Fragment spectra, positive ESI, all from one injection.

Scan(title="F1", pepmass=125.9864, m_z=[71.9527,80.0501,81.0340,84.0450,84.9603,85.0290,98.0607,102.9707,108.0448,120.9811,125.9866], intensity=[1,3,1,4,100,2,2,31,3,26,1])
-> Reads as calcium adduct ion (CaC3H4NO2+). Eluted at 8.2 min.

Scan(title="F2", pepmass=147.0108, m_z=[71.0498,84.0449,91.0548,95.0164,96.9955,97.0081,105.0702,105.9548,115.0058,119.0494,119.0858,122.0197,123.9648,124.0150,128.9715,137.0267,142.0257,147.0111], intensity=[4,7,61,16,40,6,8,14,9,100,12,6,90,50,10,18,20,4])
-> No formula scored well. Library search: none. Eluted at 8.2 min.

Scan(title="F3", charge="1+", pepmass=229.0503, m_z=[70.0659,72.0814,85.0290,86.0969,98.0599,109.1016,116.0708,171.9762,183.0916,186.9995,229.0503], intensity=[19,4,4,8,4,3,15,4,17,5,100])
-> By mass alone: 72.0814 C4H10N+, 70.0659 C4H8N+. No formula scored well. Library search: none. Eluted at 8.2 min.

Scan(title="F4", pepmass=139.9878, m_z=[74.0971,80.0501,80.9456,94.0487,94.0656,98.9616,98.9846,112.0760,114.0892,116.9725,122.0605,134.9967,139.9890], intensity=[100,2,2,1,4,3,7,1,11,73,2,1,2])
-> Reads as inorganic or metal-containing ion. This scan alone may not settle the call. Eluted at 8.2 min.

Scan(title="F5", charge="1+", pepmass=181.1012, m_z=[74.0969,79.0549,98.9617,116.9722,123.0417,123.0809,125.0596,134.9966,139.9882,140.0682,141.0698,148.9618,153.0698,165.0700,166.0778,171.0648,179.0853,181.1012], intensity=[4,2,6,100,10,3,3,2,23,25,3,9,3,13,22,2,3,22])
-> Best ion formula, uncertain: C14H13+. This spectrum alone may not be enough to confirm it. Much of the strong signal is not assigned to this ion. Eluted at 8.2 min.

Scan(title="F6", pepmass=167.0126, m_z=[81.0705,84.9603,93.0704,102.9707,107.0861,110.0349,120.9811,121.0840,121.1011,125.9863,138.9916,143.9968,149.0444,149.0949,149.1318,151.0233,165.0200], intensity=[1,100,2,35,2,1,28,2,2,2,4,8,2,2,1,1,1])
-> Reads as inorganic or metal-containing ion. Eluted at 8.2 min.

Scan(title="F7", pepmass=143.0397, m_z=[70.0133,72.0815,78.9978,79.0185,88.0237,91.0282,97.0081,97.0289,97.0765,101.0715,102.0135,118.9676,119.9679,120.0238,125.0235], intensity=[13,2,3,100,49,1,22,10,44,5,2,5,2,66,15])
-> No formula scored well. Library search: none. Eluted at 8.2 min.

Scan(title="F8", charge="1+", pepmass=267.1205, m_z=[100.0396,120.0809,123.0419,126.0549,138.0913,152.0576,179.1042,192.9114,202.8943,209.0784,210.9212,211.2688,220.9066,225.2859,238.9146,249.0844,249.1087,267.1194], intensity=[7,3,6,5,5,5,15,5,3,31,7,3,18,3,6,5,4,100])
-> By mass alone: 120.0809 C8H10N+, 100.0396 C4H6NO2+. No formula scored well. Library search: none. Eluted at 8.2 min.

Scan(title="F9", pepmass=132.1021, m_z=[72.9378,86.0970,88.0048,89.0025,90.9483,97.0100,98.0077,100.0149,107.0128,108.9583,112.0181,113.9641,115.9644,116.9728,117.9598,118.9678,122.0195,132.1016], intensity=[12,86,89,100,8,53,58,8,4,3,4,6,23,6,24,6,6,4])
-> Likely formula C6H13NO2 ([M+H]+, ion C6H14NO2+). Much of the strong signal is not assigned to this ion. Eluted at 8.3 min.

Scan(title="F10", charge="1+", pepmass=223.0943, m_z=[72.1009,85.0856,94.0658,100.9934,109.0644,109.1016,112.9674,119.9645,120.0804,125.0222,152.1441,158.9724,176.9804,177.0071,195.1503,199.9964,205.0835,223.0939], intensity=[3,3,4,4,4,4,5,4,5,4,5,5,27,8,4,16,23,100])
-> By mass alone: 109.1016 C8H13+, 94.0658 C6H8N+. No formula scored well. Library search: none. Eluted at 8.3 min.

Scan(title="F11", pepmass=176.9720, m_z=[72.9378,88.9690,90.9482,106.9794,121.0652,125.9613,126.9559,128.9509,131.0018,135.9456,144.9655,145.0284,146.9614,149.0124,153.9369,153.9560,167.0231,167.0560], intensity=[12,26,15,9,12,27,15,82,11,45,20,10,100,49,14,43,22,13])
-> Reads as iron adduct ion (FeC4H6N2ONa+). Eluted at 8.3 min.

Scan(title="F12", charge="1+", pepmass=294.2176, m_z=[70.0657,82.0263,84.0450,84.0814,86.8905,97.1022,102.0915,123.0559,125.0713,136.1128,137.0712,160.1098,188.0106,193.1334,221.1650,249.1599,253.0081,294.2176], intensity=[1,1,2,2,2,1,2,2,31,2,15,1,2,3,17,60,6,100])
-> Precursor loses C2H7N to 249.1599. Tentative formulas, best first: C16H28N3O2+ (74% of fragment height). Under C16H28N3O2+: fragment formulas: 249.1599 C14H21N2O2+, 221.1650 C13H21N2O+, 193.1334 C11H17N2O+, 137.0712 C7H9N2O+, 125.0713 C6H9N2O+. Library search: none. Eluted at 8.3 min.

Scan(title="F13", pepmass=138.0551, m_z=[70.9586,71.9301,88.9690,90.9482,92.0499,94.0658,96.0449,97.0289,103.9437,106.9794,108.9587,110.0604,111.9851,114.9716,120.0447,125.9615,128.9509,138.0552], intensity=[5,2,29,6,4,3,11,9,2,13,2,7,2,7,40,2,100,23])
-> Ion formula C7H8NO2+; adduct and structure open. Much of the strong signal is not assigned to this ion. Eluted at 8.3 min.

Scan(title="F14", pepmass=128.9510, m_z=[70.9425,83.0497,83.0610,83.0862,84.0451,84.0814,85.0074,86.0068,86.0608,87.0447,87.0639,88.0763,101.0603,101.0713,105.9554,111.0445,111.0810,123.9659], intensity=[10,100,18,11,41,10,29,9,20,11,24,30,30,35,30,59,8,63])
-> No formula scored well. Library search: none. Eluted at 8.3 min.

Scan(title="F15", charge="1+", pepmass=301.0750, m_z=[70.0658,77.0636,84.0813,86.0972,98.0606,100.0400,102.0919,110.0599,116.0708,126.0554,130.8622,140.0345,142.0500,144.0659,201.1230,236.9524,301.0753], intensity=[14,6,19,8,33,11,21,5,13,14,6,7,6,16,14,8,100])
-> By mass alone: 100.0400 C4H6NO2+, 98.0606 C5H8NO+, 86.0972 C5H12N+, 84.0813 C5H10N+, 70.0658 C4H8N+. Tentative formulas, best first: C8H14N4NaO7+ (79% of fragment height). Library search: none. Eluted at 8.3 min.

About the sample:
Acquired on: Q Exactive
Sample metadata: run type: blank
Dataset: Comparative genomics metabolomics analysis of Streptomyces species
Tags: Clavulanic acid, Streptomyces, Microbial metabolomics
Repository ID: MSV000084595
